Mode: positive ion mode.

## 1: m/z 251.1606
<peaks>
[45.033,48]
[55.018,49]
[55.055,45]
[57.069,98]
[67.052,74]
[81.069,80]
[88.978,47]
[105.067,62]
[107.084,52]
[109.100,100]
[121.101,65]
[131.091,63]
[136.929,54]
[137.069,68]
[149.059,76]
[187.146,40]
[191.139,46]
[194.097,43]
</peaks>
Neutral losses: C2H4O2 to 191.139. Low-mass fragments fit 57.069 C4H9+, 55.055 C4H7+, 55.018 C3H3O+, 45.033 C2H5O+. No confident formula. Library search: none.

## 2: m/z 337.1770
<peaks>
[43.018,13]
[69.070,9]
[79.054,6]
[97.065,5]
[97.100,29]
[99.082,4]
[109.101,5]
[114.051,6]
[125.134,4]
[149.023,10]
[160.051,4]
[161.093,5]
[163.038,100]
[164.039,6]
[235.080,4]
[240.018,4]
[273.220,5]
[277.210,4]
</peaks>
Low-mass fragments fit 109.101 C8H13+, 97.100 C7H13+, 79.054 C6H7+, 69.070 C5H9+, 43.018 C2H3O+. Tentative formulas, best first: C17H25N2O5+ 0.11. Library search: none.

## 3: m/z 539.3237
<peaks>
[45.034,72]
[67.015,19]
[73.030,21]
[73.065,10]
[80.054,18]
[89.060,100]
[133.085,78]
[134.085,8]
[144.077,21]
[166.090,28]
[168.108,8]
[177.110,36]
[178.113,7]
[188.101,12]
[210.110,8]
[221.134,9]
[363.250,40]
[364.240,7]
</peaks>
Low-mass fragments fit 89.060 C4H9O2+, 73.030 C3H5O2+, 45.034 C2H5O+. No confident formula. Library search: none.

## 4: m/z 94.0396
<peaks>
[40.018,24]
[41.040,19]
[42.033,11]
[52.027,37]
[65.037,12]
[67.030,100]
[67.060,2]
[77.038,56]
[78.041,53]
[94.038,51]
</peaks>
Neutral losses: HCN to 67.030. Low-mass fragments fit 77.038 C6H5+, 67.030 C3H3N2+, 41.040 C3H5+, 40.018 C2H2N+. No confident formula. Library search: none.

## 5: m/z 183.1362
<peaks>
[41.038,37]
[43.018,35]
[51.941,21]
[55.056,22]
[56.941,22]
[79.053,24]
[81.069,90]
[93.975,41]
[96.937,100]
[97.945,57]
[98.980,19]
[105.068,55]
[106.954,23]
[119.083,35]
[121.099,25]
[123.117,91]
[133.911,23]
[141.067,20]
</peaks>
Low-mass fragments fit 123.117 C9H15+, 81.069 C6H9+, 41.038 C3H5+. No confident formula. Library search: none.

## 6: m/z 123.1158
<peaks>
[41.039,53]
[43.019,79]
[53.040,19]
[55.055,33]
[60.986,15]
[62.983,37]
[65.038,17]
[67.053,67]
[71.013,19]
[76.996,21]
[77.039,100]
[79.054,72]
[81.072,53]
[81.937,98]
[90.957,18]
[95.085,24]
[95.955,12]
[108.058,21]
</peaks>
Tentative composition C9H15+. Some main peaks are unassigned, so the spectrum may be mixed.

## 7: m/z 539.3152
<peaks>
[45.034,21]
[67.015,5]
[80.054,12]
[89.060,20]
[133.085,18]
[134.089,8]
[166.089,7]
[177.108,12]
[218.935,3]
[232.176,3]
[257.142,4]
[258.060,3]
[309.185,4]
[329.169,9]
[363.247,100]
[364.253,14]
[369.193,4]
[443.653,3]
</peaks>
Low-mass fragments fit 89.060 C4H9O2+, 45.034 C2H5O+. No confident formula. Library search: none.

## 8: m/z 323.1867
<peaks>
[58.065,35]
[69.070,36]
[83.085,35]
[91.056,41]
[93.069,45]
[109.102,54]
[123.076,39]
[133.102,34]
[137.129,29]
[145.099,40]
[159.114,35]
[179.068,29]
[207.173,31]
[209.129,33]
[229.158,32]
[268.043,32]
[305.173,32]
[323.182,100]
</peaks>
Tentative composition C18H27O5+. The call may need more than this one scan.

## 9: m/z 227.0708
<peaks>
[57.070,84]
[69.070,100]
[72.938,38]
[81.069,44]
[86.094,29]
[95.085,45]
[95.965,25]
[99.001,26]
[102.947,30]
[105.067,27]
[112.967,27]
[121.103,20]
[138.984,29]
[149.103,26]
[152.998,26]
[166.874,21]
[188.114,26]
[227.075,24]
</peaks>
Low-mass fragments fit 69.070 C5H9+, 57.070 C4H9+. No confident formula. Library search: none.

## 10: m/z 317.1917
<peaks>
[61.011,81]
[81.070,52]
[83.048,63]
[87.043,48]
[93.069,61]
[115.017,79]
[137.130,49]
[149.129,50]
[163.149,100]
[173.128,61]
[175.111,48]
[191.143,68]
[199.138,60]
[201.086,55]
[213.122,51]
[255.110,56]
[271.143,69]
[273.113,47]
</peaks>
Low-mass fragments fit 163.149 C12H19+, 93.069 C7H9+, 87.043 C4H7O2+, 81.070 C6H9+. No confident formula. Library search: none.

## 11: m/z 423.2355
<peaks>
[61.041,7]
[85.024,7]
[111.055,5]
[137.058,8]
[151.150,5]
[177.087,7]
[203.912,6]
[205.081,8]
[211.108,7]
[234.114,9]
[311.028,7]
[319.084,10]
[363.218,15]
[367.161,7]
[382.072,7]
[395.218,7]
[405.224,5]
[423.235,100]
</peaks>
Neutral losses: H2O to 405.224. Low-mass fragments fit 111.055 C5H7N2O+. No confident formula. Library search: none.

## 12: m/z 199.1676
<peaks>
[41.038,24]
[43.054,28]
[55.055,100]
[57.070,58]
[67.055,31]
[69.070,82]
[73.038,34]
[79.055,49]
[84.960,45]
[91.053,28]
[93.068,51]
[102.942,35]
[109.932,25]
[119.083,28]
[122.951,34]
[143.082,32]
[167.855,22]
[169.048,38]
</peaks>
Low-mass fragments fit 69.070 C5H9+, 57.070 C4H9+, 55.055 C4H7+, 43.054 C3H7+, 41.038 C3H5+. No confident formula. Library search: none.

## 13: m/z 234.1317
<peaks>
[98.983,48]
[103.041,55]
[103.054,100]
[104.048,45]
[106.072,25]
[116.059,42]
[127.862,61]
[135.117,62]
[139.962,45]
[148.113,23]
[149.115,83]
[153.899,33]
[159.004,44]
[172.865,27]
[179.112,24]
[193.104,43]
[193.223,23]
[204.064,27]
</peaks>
Low-mass fragments fit 148.113 C10H14N+, 135.117 C10H15+, 103.054 C8H7+. No confident formula. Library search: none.

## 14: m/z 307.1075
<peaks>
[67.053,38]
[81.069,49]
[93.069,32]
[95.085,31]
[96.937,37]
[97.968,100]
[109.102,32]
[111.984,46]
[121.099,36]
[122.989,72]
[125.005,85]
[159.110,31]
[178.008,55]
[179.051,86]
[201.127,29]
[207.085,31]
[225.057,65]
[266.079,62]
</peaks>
Low-mass fragments fit 109.102 C8H13+, 95.085 C7H11+, 81.069 C6H9+. Tentative formulas, best first: C10H19N4O5S+ 0.08. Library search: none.

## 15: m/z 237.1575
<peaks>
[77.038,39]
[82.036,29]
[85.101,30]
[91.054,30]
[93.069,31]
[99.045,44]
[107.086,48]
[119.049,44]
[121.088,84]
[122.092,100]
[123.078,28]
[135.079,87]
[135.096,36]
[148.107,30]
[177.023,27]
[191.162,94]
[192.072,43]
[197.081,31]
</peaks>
Low-mass fragments fit 99.045 C5H7O2+, 85.101 C6H13+. No confident formula. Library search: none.

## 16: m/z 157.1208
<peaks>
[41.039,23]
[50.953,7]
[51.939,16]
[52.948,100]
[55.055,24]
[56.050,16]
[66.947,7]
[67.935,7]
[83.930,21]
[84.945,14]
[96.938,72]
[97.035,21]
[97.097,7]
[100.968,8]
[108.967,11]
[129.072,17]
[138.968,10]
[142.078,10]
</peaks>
Low-mass fragments fit 41.039 C3H5+. No confident formula. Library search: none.

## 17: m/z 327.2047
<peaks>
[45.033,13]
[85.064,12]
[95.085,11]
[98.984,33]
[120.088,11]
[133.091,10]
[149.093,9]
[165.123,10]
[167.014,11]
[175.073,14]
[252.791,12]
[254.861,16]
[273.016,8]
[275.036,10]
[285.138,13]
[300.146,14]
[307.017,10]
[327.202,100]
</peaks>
Low-mass fragments fit 95.085 C7H11+, 45.033 C2H5O+. No confident formula. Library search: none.

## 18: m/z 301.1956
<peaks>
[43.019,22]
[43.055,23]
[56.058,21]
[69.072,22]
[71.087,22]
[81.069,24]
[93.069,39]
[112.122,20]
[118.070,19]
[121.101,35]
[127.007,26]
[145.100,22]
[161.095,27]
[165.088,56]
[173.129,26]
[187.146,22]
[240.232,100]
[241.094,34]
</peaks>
Low-mass fragments fit 121.101 C9H13+, 81.069 C6H9+, 43.055 C3H7+, 43.019 C2H3O+. No confident formula. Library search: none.

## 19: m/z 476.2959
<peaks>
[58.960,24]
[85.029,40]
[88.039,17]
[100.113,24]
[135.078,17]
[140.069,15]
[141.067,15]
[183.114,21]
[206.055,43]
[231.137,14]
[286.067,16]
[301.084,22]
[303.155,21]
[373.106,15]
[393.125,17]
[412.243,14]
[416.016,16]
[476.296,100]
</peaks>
Low-mass fragments fit 100.113 C6H14N+, 88.039 C3H6NO2+, 85.029 C4H5O2+. No confident formula. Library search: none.

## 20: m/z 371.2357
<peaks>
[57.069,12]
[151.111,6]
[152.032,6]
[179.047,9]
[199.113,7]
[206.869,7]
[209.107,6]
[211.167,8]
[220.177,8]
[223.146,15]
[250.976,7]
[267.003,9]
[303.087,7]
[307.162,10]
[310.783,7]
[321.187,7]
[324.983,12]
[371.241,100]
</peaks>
Low-mass fragments fit 57.069 C4H9+. No confident formula. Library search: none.

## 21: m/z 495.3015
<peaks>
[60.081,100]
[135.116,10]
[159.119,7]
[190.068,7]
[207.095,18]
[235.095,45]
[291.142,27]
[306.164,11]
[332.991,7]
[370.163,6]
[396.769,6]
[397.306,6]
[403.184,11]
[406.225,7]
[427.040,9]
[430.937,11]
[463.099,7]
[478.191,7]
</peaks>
Low-mass fragments fit 135.116 C10H15+, 60.081 C3H10N+. No confident formula. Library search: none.

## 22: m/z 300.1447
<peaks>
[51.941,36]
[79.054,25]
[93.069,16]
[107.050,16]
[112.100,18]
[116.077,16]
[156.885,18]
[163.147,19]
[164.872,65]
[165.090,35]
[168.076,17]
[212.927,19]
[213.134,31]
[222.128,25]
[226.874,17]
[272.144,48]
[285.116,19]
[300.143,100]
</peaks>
Low-mass fragments fit 79.054 C6H7+. No confident formula. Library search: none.

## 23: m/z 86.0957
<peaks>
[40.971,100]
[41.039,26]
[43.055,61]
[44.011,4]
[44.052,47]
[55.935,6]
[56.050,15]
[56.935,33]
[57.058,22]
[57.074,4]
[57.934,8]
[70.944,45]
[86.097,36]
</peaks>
Tentative composition C5H12N+. The call may need more than this one scan. Some main peaks are unassigned, so the spectrum may be mixed.

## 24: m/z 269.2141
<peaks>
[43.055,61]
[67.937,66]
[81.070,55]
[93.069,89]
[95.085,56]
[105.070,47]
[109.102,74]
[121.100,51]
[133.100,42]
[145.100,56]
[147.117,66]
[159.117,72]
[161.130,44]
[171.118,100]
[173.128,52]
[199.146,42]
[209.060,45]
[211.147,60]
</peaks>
Low-mass fragments fit 43.055 C3H7+. No confident formula. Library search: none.

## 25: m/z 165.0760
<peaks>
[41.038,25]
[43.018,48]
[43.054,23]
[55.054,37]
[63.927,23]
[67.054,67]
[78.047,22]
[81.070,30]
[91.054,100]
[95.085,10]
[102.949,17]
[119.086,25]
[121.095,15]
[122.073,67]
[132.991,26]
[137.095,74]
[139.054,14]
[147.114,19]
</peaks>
Low-mass fragments fit 55.054 C4H7+, 43.054 C3H7+, 43.018 C2H3O+, 41.038 C3H5+. No confident formula. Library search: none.

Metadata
Sample origin: Homo sapiens
Instrument: 6545 Q-TOF LC/MS
Data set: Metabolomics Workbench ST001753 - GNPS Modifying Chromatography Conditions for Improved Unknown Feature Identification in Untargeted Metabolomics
